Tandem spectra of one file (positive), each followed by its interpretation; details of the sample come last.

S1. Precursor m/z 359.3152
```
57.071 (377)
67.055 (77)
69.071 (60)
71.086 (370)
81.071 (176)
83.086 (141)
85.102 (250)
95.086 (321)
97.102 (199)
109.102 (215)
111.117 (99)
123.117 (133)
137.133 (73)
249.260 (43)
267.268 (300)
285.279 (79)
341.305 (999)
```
Probably MG 18:0, C21H42O4, as [M+H]+. RT 708 s.
Peak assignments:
- 285.279: C18H37O2+
- 249.260: C18H33+
- 137.133: C10H17+
- 123.117: C9H15+
- 111.117: C8H15+
- 109.102: C8H13+
- 97.102: C7H13+
- 95.086: C7H11+
- 85.102: C6H13+
- 83.086: C6H11+
- 81.071: C6H9+
- 71.086: C5H11+
- 69.071: C5H9+
- 67.055: C5H7+
- 57.071: C4H9+

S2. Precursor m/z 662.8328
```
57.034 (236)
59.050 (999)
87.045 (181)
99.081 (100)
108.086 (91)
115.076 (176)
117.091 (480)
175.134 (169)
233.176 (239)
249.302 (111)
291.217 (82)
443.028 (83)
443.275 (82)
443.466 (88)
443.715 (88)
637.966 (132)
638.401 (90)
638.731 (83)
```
Fragments with one fitting formula: 117.091 C6H13O2+, 115.076 C6H11O2+, 99.081 C6H11O+, 87.045 C4H7O2+. RT 709 s.

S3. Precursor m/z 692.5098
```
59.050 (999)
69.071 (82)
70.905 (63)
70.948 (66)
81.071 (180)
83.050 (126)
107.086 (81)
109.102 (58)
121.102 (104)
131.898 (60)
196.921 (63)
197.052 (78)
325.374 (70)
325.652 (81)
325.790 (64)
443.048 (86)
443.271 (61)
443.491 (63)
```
Tentative composition C40H70NO8+. RT 710 s.
Peak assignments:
- 121.102: C9H13+
- 109.102: C8H13+
- 107.086: C8H11+
- 83.050: C5H7O+
- 81.071: C6H9+
- 69.071: C5H9+
- 59.050: C3H7O+

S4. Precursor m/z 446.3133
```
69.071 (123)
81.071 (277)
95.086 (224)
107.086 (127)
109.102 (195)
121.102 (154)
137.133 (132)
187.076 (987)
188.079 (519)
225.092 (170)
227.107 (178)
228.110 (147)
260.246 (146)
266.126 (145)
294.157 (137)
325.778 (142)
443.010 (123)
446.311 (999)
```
Fragments with one fitting formula: 137.133 C10H17+, 121.102 C9H13+, 109.102 C8H13+, 107.086 C8H11+, 95.086 C7H11+, 81.071 C6H9+, 69.071 C5H9+. RT 710 s.

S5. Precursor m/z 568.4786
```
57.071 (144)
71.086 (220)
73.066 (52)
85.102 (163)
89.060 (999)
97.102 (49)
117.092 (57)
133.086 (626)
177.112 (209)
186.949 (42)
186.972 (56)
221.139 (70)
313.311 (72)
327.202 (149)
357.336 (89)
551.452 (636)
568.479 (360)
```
Tentatively CCCCCCCCCCCCCCCCOCCOCCOCCOCCOCCOCCOCCO or a related isomer (C30H62O8, [M+NH4]+). Class: Organooxygen compounds. RT 712 s.
Chance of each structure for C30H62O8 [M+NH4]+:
- CCCCCCCCCCCCCCCCOCCOCCOCCOCCOCCOCCOCCO 68%
- something else 32%
Peak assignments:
- 568.479: C30H66NO8+ (precursor)
- 327.202: C14H31O8+
- 117.092: C6H13O2+
- 97.102: C7H13+
- 85.102: C6H13+
- 73.066: C4H9O+
- 71.086: C5H11+
- 57.071: C4H9+

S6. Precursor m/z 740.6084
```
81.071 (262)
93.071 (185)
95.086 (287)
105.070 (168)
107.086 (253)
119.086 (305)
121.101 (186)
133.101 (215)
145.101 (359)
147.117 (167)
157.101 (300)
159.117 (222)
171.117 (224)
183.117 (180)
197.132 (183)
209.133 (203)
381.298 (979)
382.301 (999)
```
Fragments with one fitting formula: 171.117 C13H15+, 157.101 C12H13+, 145.101 C11H13+, 133.101 C10H13+, 121.101 C9H13+, 119.086 C9H11+, 107.086 C8H11+, 105.070 C8H9+, 95.086 C7H11+, 93.071 C7H9+, 81.071 C6H9+. RT 712 s.

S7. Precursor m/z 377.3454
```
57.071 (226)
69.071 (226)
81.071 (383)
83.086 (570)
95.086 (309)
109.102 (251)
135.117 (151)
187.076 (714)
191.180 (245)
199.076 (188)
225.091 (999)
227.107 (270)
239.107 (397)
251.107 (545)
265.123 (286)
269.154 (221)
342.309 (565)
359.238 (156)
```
Ion formula C21H46NO4+; adduct and structure open. What was isolated is the M+1 isotope of that ion. RT 713 s.

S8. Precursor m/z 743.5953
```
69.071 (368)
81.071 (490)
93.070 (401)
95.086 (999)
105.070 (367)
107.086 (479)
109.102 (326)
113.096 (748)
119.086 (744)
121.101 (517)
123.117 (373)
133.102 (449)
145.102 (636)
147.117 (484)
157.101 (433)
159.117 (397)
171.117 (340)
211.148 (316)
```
Fragments with one fitting formula: 171.117 C13H15+, 145.102 C11H13+, 133.102 C10H13+, 123.117 C9H15+, 121.101 C9H13+, 119.086 C9H11+, 113.096 C7H13O+, 109.102 C8H13+, 107.086 C8H11+, 105.070 C8H9+, 95.086 C7H11+, 93.070 C7H9+, 81.071 C6H9+. RT 715 s.

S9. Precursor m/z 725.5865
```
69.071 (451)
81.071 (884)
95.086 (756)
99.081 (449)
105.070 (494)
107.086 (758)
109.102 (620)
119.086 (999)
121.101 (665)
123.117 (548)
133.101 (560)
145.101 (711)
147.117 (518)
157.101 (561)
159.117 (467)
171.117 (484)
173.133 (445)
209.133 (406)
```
Fragments with one fitting formula: 123.117 C9H15+, 121.101 C9H13+, 119.086 C9H11+, 109.102 C8H13+, 107.086 C8H11+, 105.070 C8H9+, 99.081 C6H11O+, 95.086 C7H11+, 81.071 C6H9+. RT 715 s.

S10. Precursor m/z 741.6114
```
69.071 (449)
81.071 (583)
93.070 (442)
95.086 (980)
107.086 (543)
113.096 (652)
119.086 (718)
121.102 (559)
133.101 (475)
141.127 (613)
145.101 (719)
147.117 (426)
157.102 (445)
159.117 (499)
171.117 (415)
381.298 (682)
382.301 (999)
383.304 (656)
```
Fragments with one fitting formula: 157.102 C12H13+, 147.117 C11H15+, 133.101 C10H13+, 121.102 C9H13+, 119.086 C9H11+, 113.096 C7H13O+, 107.086 C8H11+, 95.086 C7H11+, 93.070 C7H9+, 81.071 C6H9+. RT 715 s.

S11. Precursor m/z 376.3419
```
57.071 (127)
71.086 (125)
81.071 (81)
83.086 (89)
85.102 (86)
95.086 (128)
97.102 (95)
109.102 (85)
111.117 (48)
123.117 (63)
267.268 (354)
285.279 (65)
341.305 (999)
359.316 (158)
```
Probably MG 18:0, C21H42O4, as [M+NH4]+. RT 717 s.

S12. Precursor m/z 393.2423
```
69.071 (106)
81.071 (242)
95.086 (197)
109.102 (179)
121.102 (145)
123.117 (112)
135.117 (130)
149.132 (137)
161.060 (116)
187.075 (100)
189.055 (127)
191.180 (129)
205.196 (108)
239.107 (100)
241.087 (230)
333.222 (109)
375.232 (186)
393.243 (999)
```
Mass differences fit H2O to 375.232, C2H4O2 to 333.222. Formula candidates: C26H33O3+, score 0.80; C18H37N2O5S+, score 0.16. Assuming C26H33O3+: fragments: 333.222 C24H29O+, 241.087 C15H13O3+, 239.107 C16H15O2+, 205.196 C15H25+, 191.180 C14H23+, 189.055 C11H9O3+, 187.075 C12H11O2+, 161.060 C10H9O2+, 135.117 C10H15+, 123.117 C9H15+, 121.102 C9H13+, 109.102 C8H13+, 95.086 C7H11+, 81.071 C6H9+, 69.071 C5H9+. RT 718 s.

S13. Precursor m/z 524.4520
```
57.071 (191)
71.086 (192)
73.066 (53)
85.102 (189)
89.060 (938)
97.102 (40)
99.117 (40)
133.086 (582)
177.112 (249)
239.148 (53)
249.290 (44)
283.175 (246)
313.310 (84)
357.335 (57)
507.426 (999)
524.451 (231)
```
Ion C28H62NO7+, likely [M+NH4]+ of C28H58O7; structure open. Class: Organooxygen compounds. RT 719 s.
Chance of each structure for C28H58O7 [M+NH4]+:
- CCCCCCCCCCCCCCCCOCCOCCOCCOCCOCCOCCO 49%
- something else 51%
Peak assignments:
- 524.451: C28H62NO7+ (precursor)
- 99.117: C7H15+
- 97.102: C7H13+
- 85.102: C6H13+
- 73.066: C4H9O+
- 71.086: C5H11+
- 57.071: C4H9+

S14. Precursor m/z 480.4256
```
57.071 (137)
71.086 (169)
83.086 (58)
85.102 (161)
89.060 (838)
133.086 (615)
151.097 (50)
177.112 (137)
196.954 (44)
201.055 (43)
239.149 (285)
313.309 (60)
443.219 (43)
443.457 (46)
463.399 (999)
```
Ion C26H58NO6+, likely [M+NH4]+ of C26H54O6; structure open. Class: Organooxygen compounds. RT 719 s.
Chance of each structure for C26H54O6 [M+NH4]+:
- 2-[2-[2-[2-(2-hexadecoxyethoxy)ethoxy]ethoxy]ethoxy]ethanol, CCCCCCCCCCCCCCCCOCCOCCOCCOCCOCCO 48%
- something else 52%
Peak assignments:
- 151.097: C6H15O4+
- 85.102: C6H13+
- 83.086: C6H11+
- 71.086: C5H11+
- 57.071: C4H9+

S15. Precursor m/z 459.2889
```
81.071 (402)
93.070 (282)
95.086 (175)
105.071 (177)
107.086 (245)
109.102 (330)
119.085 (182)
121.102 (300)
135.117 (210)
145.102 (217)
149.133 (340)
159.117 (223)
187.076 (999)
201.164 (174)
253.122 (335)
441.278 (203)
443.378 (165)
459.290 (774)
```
Fragments with one fitting formula: 149.133 C11H17+, 145.102 C11H13+, 135.117 C10H15+, 121.102 C9H13+, 109.102 C8H13+, 107.086 C8H11+, 105.071 C8H9+, 95.086 C7H11+, 93.070 C7H9+, 81.071 C6H9+. RT 720 s.

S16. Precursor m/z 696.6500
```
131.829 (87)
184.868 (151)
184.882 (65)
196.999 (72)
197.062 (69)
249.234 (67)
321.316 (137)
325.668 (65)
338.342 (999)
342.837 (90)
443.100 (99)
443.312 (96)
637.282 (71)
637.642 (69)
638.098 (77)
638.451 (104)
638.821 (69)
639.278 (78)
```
Tentative composition C43H86NO5+. RT 720 s.

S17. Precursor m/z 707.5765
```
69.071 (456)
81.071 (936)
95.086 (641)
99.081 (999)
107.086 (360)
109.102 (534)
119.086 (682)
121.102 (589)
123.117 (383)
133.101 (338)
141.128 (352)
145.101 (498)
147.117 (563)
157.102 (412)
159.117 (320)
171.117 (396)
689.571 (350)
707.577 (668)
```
Formula candidates: C50H75O2+, score 0.66. If right, neutral C50H74O2, [M+H]+. Assuming C50H75O2+: peaks explained: 689.571 C50H73O+, 159.117 C12H15+, 157.102 C12H13+, 147.117 C11H15+, 145.101 C11H13+, 141.128 C9H17O+, 133.101 C10H13+, 123.117 C9H15+, 121.102 C9H13+, 119.086 C9H11+, 109.102 C8H13+, 107.086 C8H11+, 99.081 C6H11O+, 95.086 C7H11+, 81.071 C6H9+, 69.071 C5H9+. RT 724 s.

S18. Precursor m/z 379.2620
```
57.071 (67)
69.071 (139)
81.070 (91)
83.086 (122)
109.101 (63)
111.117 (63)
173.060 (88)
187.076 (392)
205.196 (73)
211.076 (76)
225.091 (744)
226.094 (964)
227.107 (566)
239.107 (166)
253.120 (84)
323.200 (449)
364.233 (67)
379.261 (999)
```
Mass differences fit C4H8 to 323.200. Fragments with one fitting formula: 111.117 C8H15+, 109.101 C8H13+, 83.086 C6H11+, 81.070 C6H9+, 69.071 C5H9+. RT 725 s.

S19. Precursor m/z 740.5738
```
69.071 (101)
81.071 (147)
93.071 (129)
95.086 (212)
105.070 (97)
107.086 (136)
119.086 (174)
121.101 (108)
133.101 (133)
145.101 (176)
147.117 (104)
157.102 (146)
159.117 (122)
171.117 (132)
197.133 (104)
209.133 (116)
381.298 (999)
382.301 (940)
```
Fragments with one fitting formula: 159.117 C12H15+, 157.102 C12H13+, 147.117 C11H15+, 133.101 C10H13+, 121.101 C9H13+, 119.086 C9H11+, 107.086 C8H11+, 105.070 C8H9+, 95.086 C7H11+, 93.071 C7H9+, 81.071 C6H9+. RT 726 s.

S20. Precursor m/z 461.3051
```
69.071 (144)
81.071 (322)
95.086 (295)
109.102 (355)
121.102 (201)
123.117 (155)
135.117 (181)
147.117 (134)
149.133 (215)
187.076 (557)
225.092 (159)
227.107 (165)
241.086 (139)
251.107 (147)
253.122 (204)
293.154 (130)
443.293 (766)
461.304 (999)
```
Fragments with one fitting formula: 135.117 C10H15+, 123.117 C9H15+, 121.102 C9H13+, 109.102 C8H13+, 95.086 C7H11+, 81.071 C6H9+. RT 726 s.

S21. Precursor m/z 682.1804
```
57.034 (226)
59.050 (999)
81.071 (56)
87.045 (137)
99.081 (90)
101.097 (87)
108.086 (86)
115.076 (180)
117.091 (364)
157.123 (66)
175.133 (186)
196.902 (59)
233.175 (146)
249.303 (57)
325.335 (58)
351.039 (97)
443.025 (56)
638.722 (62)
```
Fragments with one fitting formula: 117.091 C6H13O2+, 115.076 C6H11O2+, 101.097 C6H13O+, 99.081 C6H11O+, 87.045 C4H7O2+, 81.071 C6H9+. RT 726 s.

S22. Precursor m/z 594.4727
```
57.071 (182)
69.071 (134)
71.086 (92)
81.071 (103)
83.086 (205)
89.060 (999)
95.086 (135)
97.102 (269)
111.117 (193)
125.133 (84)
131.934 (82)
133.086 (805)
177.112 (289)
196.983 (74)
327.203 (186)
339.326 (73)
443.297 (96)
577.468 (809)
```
Fragments with one fitting formula: 133.086 C6H13O3+, 111.117 C8H15+, 97.102 C7H13+, 95.086 C7H11+, 89.060 C4H9O2+, 83.086 C6H11+, 81.071 C6H9+, 71.086 C5H11+. RT 727 s.

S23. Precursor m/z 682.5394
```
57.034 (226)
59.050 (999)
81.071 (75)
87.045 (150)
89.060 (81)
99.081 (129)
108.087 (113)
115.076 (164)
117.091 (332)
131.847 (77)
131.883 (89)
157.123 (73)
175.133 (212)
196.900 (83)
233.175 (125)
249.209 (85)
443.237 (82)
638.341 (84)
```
Fragments with one fitting formula: 157.123 C9H17O2+, 117.091 C6H13O2+, 115.076 C6H11O2+, 99.081 C6H11O+, 89.060 C4H9O2+, 87.045 C4H7O2+, 81.071 C6H9+. RT 727 s.

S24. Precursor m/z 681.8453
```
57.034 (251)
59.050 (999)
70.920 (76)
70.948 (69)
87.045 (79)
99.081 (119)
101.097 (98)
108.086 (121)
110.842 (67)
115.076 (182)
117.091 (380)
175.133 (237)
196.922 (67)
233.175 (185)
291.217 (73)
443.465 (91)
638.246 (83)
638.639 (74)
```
Fragments with one fitting formula: 117.091 C6H13O2+, 115.076 C6H11O2+, 101.097 C6H13O+, 99.081 C6H11O+, 87.045 C4H7O2+. RT 728 s.

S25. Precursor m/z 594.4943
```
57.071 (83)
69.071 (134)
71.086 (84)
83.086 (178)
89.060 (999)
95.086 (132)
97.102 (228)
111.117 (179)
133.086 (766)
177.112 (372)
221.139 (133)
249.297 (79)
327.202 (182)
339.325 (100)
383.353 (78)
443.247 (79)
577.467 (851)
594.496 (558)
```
Tentatively CCCCCCCCC=CCCCCCCCCOCCOCCOCCOCCOCCOCCOCCO or a related isomer (C32H64O8, [M+NH4]+). Class: Organooxygen compounds. RT 728 s.
Chance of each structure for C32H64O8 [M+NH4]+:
- CCCCCCCCC=CCCCCCCCCOCCOCCOCCOCCOCCOCCOCCO 53%
- something else 47%
Peak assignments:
- 594.496: C32H68NO8+ (precursor)
- 111.117: C8H15+
- 97.102: C7H13+
- 95.086: C7H11+
- 83.086: C6H11+
- 71.086: C5H11+
- 69.071: C5H9+
- 57.071: C4H9+

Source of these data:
Sample origin: Halapricum desulfurican
Instrument: Q Exactive
Strain: HSR12-1
Material: archaeal cells, intact polar lipids
Project: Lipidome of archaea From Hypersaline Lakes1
